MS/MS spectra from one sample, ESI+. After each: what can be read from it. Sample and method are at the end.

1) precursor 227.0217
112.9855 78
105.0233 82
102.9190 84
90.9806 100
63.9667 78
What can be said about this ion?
Reads as inorganic or metal-containing ion. tR 1.0 min.

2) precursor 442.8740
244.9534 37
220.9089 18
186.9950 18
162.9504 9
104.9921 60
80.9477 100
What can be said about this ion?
Reads as inorganic or metal-containing ion. tR 1.1 min.

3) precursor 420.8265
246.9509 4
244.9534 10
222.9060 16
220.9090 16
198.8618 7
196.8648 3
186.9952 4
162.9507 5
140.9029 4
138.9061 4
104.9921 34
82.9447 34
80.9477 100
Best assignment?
Reads as inorganic or metal-containing ion. tR 1.1 min.

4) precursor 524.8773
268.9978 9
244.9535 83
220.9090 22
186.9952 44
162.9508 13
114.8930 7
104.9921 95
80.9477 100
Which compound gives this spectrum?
Reads as inorganic or metal-containing ion. tR 1.1 min.

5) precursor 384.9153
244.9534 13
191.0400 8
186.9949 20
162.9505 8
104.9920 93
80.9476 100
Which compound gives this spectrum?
Reads as salt cluster ion (C6H9O6Cl2Na6+). tR 1.1 min.

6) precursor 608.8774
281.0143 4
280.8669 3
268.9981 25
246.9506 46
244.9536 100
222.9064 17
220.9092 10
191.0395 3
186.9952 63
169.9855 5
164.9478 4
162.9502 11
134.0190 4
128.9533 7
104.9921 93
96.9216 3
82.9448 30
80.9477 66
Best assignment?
Reads as inorganic or metal-containing ion. tR 1.1 min.

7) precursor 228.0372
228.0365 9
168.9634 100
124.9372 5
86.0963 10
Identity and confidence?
Reads as inorganic or metal-containing ion. tR 1.2 min.

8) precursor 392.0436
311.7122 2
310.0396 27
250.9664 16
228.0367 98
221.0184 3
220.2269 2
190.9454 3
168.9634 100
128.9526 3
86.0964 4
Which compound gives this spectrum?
Ranked ion formulas (unconfirmed): C16H14F3KN3OS+ (score 0.46, explains 75%). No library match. tR 1.2 min.

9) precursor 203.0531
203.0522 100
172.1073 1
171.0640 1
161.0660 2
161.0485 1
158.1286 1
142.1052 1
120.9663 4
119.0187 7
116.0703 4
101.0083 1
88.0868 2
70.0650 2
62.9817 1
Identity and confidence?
Formula: undetermined. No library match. tR 1.3 min.

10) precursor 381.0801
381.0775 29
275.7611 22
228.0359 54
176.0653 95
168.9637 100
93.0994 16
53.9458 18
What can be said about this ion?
Ranked ion formulas (unconfirmed): C13H23N2O5P2S+ (score 0.18, explains 68%). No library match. tR 1.3 min.

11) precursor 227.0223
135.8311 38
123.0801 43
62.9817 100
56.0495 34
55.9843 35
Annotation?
Reads as inorganic or metal-containing ion. tR 3.3 min.

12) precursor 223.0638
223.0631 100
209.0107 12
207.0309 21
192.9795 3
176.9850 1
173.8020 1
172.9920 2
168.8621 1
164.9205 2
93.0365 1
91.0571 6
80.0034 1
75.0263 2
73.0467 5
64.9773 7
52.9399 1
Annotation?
Reads as siloxane background ion. tR 3.8 min.

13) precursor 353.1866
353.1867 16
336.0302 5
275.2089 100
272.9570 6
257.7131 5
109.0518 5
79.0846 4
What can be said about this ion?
Best ion formula, uncertain: C16H30N2NaO3S+. This scan alone may not settle the call. tR 4.1 min.
Peaks:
  275.2089 C15H28N2NaO+ (CH2O2S lost)
  353.1867 precursor

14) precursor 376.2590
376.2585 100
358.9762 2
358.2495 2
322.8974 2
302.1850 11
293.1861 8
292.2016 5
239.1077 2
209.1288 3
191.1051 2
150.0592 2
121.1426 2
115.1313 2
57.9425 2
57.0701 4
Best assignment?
Likely CC(C)(C)C(=O)Nc1cc(NC(=O)C(C)(C)C)cc(NC(=O)C(C)(C)C)c1 (C21H33N3O3, [M+H]+). tR 4.7 min.
Structure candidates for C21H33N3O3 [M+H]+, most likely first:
  CC(C)(C)C(=O)Nc1cc(NC(=O)C(C)(C)C)cc(NC(=O)C(C)(C)C)c1: 0.73
  none of these: 0.27
Peaks:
  57.0701 C4H9+
  191.1051 C10H13N3O+•
  209.1288 C11H17N2O2+
  292.2016 C16H26N3O2+ (C5H8O lost)
  293.1861 C16H25N2O3+ (C5H9N lost)
  302.1850 C17H24N3O2+ (C4H10O lost)
  358.2495 C21H32N3O2+ (H2O lost)
  376.2585 precursor

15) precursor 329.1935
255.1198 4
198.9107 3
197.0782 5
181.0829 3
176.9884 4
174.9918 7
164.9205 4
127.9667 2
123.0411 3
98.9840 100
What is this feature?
Ranked ion formulas (unconfirmed): C15H30NaO6+ (score 0.14, explains 64%). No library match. tR 5.3 min.

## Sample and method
Organism: Homo sapiens
Mass spectrometer: Thermo Q Exactive Orbitrap
Run details: treatment: 13C3 serine tracer; time: 24 hours; genotype: wild type; strain: A549; material: lung cancer cells; method: reversed phase C18, positive mode
Study: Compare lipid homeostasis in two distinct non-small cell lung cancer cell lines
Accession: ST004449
